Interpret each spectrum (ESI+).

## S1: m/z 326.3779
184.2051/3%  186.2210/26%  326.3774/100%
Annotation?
[M]+ of C22H48N; probably Didecyl-dimethylammonium, CCCCCCCCCC[N+](C)(C)CCCCCCCCCC or a near isomer. Class: Organonitrogen compounds. A better scan would help confirm this. Estimated probability 0.80. tR 7.1 min.
Ranked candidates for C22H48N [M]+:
  80% Didecyl-dimethylammonium, CCCCCCCCCC[N+](C)(C)CCCCCCCCCC
  20% something else
Peaks:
  m/z 184.2051 C12H26N+
  m/z 186.2210 C12H28N+
  m/z 326.3774 precursor

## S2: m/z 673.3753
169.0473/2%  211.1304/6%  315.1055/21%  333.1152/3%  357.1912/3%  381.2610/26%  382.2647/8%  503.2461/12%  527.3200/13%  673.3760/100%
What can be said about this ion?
[M+Na]+ of C32H58O13; a weak lead is Rha-Rha-C10-C10, CCCCCCCC(CC(=O)O)OC(=O)CC(CCCCCCC)OC1OC(C)C(O)C(O)C1OC1OC(C)C(O)C(O)C1O or something close to it. Class: Fatty Acyls. Estimated probability 0.67. tR 6.7 min.
Ranked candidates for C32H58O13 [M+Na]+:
  67% Rha-Rha-C10-C10, CCCCCCCC(CC(=O)O)OC(=O)CC(CCCCCCC)OC1OC(C)C(O)C(O)C1OC1OC(C)C(O)C(O)C1O
  6% CCCCCCCC(CC(=O)O)OC(=O)CC(CCCCCCC)OC1OC(C)C(O)C(OC2OC(C)C(O)C(O)C2O)C1O
  5% CCCCCCCC(CC(=O)O)OC(=O)CC(CCCCCCC)OC1(OC2OC(C)C(O)C(O)C2O)COC(C)C(O)C1O
  4% CCCCCC(C)C(CC(=O)O)OC(=O)CC(OC1OC(C)C(O)C(O)C1OC1OC(C)C(O)C(O)C1O)C(C)CCCCC
  18% something else
Peaks:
  m/z 169.0473 C6H10NaO4+
  m/z 211.1304 C10H20NaO3+
  m/z 315.1055 C12H20NaO8+
  m/z 333.1152 C12H22NaO9+
  m/z 357.1912 C18H29O7+
  m/z 381.2610 C20H38NaO5+
  m/z 673.3760 precursor

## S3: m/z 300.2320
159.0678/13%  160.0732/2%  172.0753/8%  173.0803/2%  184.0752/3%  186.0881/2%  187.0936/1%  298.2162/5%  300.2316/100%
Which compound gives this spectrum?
[M+H]+ of C20H29NO; a weak lead is 2-Undecyl-4(1H)-quinolinone, CCCCCCCCCCCc1cc(=O)c2ccccc2[nH]1 or something close to it. Class: Quinolines and derivatives. Estimated probability 0.68. tR 7.0 min.
Ranked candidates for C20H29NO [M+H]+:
  68% 2-Undecyl-4(1H)-quinolinone, CCCCCCCCCCCc1cc(=O)c2ccccc2[nH]1
  32% something else
Peaks:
  m/z 159.0678 C10H9NO+•
  m/z 172.0753 C11H10NO+
  m/z 300.2316 precursor

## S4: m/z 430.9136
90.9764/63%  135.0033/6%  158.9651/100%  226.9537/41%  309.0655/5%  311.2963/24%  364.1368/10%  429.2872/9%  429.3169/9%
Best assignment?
Likely salt cluster ion: C6H6O12Na7+. Estimated probability 0.84. tR 10.1 min.

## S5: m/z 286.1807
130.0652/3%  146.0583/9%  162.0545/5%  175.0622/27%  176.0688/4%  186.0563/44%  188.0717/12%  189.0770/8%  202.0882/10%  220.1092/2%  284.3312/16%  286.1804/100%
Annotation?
Ion formula probably C18H24NO2+. A better scan would help confirm this. tR 7.2 min.

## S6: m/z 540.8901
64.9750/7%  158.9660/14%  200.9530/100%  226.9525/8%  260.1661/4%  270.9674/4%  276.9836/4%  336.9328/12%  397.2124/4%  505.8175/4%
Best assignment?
Reads as inorganic or metal-containing ion. Estimated probability 0.80. tR 9.6 min.

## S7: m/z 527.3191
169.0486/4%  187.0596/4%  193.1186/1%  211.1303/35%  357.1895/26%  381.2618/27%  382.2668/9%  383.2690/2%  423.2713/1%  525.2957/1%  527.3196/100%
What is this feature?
[M+Na]+ of C26H48O9; probably Rha-C10-C10, CCCCCCCC(CC(=O)O)OC(=O)CC(CCCCCCC)OC1OC(C)C(O)C(O)C1O or a near isomer. Class: Fatty Acyls. Estimated probability 0.81. tR 7.2 min.
Ranked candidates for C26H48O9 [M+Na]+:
  81% Rha-C10-C10, CCCCCCCC(CC(=O)O)OC(=O)CC(CCCCCCC)OC1OC(C)C(O)C(O)C1O
  19% something else
Peaks:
  m/z 169.0486 C8H9O4+
  m/z 187.0596 C8H11O5+
  m/z 211.1303 C10H20NaO3+
  m/z 357.1895 C18H29O7+
  m/z 527.3196 precursor

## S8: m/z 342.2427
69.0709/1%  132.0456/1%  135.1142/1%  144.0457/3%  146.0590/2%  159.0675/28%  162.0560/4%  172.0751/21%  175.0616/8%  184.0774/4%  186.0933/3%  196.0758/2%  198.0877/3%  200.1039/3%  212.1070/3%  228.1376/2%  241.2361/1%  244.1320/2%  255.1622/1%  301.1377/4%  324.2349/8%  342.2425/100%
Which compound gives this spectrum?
C22H32NO2+; most likely C22H31NO2 as [M+H]+. No structure assigned. Class: Quinolines and derivatives. A better scan would help confirm this. Estimated probability 0.88. tR 7.2 min.
Ranked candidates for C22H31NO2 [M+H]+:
  14% CCCCC=CCCCCCCCc1cc(O)c2ccccc2[n+]1[O-] (in silico)
  86% something else
Peaks:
  m/z 146.0590 C9H8NO+
  m/z 159.0675 C10H9NO+•
  m/z 172.0751 C11H10NO+
  m/z 175.0616 C10H9NO2+•
  m/z 212.1070 C14H14NO+
  m/z 228.1376 C15H18NO+
  m/z 244.1320 C15H18NO2+ loss of C7H14
  m/z 342.2425 precursor

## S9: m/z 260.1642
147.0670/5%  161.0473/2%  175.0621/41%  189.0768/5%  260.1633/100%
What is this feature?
[M+H]+ of C16H21NO2; best candidate, uncertain: 2-heptyl-3-hydroxy-4(1H)-Quinolone, CCCCCCCc1nc2ccccc2c(O)c1O. Class: Quinolines and derivatives. Estimated probability 0.70. tR 8.6 min.
Ranked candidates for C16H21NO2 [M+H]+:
  70% 2-heptyl-3-hydroxy-4(1H)-Quinolone, CCCCCCCc1nc2ccccc2c(O)c1O
  30% something else
Peaks:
  m/z 147.0670 C9H9NO+•
  m/z 175.0621 C10H9NO2+•
  m/z 260.1633 precursor

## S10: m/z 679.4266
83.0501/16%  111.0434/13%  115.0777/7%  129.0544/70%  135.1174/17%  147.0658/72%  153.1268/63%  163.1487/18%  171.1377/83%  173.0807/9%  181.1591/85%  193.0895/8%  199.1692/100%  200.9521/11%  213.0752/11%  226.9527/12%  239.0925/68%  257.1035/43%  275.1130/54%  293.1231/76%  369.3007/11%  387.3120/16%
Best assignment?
[M+H]+ of C34H62O13; a weak lead is CCCCCCCCCC(CC(=O)OC(CCCCCCC)CC(=O)O)OC1OC(C)C(O)C(O)C1OC1OC(C)C(O)C(O)C1O or something close to it. Class: Fatty Acyls. Estimated probability 0.52. tR 7.4 min.
Ranked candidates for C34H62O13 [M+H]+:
  18% CCCCCCCCCC(CC(=O)OC(CCCCCCC)CC(=O)O)OC1OC(C)C(O)C(O)C1OC1OC(C)C(O)C(O)C1O
  14% CCCCCCCCCC(CC(=O)O)OC(=O)CC(CCCCCCC)OC1OC(C)C(O)C(O)C1OC1OC(C)C(O)C(O)C1O
  68% something else
Peaks:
  m/z 111.0434 C6H7O2+
  m/z 129.0544 C6H9O3+
  m/z 135.1174 C10H15+
  m/z 147.0658 C6H11O4+
  m/z 153.1268 C10H17O+
  m/z 163.1487 C12H19+
  m/z 171.1377 C10H19O2+
  m/z 173.0807 C8H13O4+
  m/z 181.1591 C12H21O+
  m/z 199.1692 C12H23O2+
  m/z 213.0752 C10H13O5+
  m/z 275.1130 C12H19O7+
  m/z 293.1231 C12H21O8+
  m/z 369.3007 C22H41O4+

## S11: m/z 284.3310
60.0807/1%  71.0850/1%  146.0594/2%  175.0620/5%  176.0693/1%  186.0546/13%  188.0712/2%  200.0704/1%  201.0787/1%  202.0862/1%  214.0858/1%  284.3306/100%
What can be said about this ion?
Ion formula probably C19H42N+. tR 6.7 min.

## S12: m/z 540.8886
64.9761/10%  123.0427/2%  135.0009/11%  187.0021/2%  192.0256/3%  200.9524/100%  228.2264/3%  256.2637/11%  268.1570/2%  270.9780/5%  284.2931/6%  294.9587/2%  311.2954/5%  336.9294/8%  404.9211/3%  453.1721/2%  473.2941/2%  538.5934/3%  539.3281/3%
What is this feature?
Reads as inorganic or metal-containing ion. Estimated probability 0.80. tR 10.0 min.

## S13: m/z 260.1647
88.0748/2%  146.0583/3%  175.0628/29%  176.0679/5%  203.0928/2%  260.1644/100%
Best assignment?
[M+H]+ of C16H21NO2; best candidate, uncertain: 2-heptyl-3-hydroxy-4(1H)-Quinolone, CCCCCCCc1nc2ccccc2c(O)c1O. Class: Quinolines and derivatives. Estimated probability 0.52. tR 9.0 min.
Ranked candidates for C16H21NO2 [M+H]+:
  52% 2-heptyl-3-hydroxy-4(1H)-Quinolone, CCCCCCCc1nc2ccccc2c(O)c1O
  48% something else
Peaks:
  m/z 88.0748 C4H10NO+
  m/z 175.0628 C10H9NO2+•
  m/z 260.1644 precursor

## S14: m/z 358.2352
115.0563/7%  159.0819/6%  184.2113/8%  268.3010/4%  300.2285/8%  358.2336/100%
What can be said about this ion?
C20H33NNaO3+; most likely C20H33NO3 as [M+Na]+. No structure assigned. tR 7.1 min.

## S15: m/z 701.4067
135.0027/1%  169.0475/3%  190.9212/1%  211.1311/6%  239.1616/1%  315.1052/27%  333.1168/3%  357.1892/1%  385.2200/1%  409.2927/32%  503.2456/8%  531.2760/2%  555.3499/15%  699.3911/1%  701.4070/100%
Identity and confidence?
[M+Na]+ of C34H62O13; a weak lead is CCCCCCCCCC(CC(=O)O)OC(=O)CC(CCCCCCC)OC1OC(C)C(O)C(O)C1OC1OC(C)C(O)C(O)C1O or something close to it. Class: Fatty Acyls. Estimated probability 0.52. tR 7.4 min.
Ranked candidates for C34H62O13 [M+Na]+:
  38% CCCCCCCCCC(CC(=O)O)OC(=O)CC(CCCCCCC)OC1OC(C)C(O)C(O)C1OC1OC(C)C(O)C(O)C1O
  62% something else
Peaks:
  m/z 169.0475 C6H10NaO4+
  m/z 211.1311 C10H20NaO3+
  m/z 239.1616 C12H24NaO3+
  m/z 315.1052 C12H20NaO8+
  m/z 333.1168 C14H21O9+
  m/z 503.2456 C22H40NaO11+
  m/z 531.2760 C24H44NaO11+
  m/z 555.3499 C28H52NaO9+
  m/z 701.4070 precursor

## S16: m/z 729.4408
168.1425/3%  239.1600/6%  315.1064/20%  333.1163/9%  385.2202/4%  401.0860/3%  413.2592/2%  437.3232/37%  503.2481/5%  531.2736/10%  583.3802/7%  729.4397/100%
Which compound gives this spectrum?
C36H66NaO13+; most likely C36H66O13 as [M+Na]+. No structure assigned. Class: Fatty Acyls. Estimated probability 0.85. tR 8.2 min.
Ranked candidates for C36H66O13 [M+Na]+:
  48% CCCCCCCCCC(CC(=O)O)OC(=O)CC(CCCCCCCCC)OC1OC(C)C(O)C(O)C1OC1OC(C)C(O)C(O)C1O
  52% something else
Peaks:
  m/z 315.1064 C14H19O8+
  m/z 437.3232 C24H46NaO5+
  m/z 503.2481 C24H39O11+
  m/z 583.3802 C30H56NaO9+
  m/z 729.4397 precursor

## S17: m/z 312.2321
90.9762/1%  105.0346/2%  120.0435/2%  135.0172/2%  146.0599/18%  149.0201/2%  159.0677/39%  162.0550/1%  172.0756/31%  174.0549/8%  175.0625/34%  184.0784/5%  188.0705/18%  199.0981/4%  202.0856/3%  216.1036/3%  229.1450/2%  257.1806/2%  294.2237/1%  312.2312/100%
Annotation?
Ion formula probably C21H30NO+. Estimated probability 0.53. tR 6.9 min.
Ranked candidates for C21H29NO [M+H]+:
  15% 2-(3'-(2'-hexylcyclopropyl)propyl)-4-hydroxyquinoline, CCCCCCC1CC1CCCc1cc(=O)c2ccccc2[nH]1
  6% CCCCCCC=CCCCCc1cc(=O)c2ccccc2[nH]1 (in silico)
  79% something else
Peaks:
  m/z 120.0435 C7H6NO+
  m/z 146.0599 C9H8NO+
  m/z 159.0677 C10H9NO+•
  m/z 172.0756 C11H10NO+
  m/z 312.2312 precursor

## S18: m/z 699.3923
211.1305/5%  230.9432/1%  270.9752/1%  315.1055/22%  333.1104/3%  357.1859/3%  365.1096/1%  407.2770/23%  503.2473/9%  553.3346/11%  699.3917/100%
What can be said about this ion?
C34H60NaO13+; most likely C34H60O13 as [M+Na]+. No structure assigned. Class: Fatty Acyls. Estimated probability 0.97. tR 7.1 min.
Ranked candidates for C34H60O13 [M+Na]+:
  12% CCCCCCCC=CC(CC(=O)O)OC(=O)CC(CCCCCCC)OC1OC(C)C(O)C(O)C1OC1OC(C)C(O)C(O)C1O (in silico)
  88% something else
Peaks:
  m/z 211.1305 C10H20NaO3+
  m/z 315.1055 C12H20NaO8+
  m/z 407.2770 C22H40NaO5+
  m/z 553.3346 C28H50NaO9+
  m/z 699.3917 precursor

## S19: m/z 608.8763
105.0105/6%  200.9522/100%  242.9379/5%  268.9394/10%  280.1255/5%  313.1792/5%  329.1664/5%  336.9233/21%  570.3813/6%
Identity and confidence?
Reads as inorganic or metal-containing ion. Estimated probability 0.65. tR 8.8 min.

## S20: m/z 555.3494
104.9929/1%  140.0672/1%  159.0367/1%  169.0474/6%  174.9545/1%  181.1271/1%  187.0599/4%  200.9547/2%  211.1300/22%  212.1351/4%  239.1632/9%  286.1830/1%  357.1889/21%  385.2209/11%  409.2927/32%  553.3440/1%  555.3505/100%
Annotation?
[M+Na]+ of C28H52O9; a weak lead is CCCCCCCCCC(CC(=O)O)OC(=O)CC(CCCCCCC)OC1OC(C)C(O)C(O)C1O or something close to it. Class: Fatty Acyls. Estimated probability 0.52. tR 8.0 min.
Ranked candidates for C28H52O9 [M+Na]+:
  40% CCCCCCCCCC(CC(=O)O)OC(=O)CC(CCCCCCC)OC1OC(C)C(O)C(O)C1O
  15% CCCCCCCCCC(CC(=O)OC(CCCCCCC)CC(=O)O)OC1OC(C)C(O)C(O)C1O
  45% something else
Peaks:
  m/z 169.0474 C6H10NaO4+
  m/z 187.0599 C8H11O5+
  m/z 211.1300 C10H20NaO3+
  m/z 239.1632 C14H23O3+
  m/z 385.2209 C20H33O7+
  m/z 409.2927 C22H42NaO5+

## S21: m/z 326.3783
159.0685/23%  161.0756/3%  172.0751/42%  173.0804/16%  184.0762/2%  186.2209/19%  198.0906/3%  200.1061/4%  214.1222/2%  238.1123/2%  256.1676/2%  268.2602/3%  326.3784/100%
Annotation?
Ion formula probably C22H48N+. tR 7.2 min.

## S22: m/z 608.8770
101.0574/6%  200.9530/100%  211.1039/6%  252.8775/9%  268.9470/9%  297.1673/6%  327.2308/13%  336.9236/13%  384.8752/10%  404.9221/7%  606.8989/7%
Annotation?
Reads as inorganic or metal-containing ion. Estimated probability 0.65. tR 9.2 min.

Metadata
Source: Pseudomonas aeruginosa
Instrument: impact HD
This injection: origin: laboratory strain; time: 48 h; medium: dialyzed bovine submaxillary mucin SCFM2 artificial sputum medium; extract: ethyl acetate:methanol 1:1; strain: PAO1
Data set: Pseudomonas aeruginosa Strains in dBSM SCFM2
Accession: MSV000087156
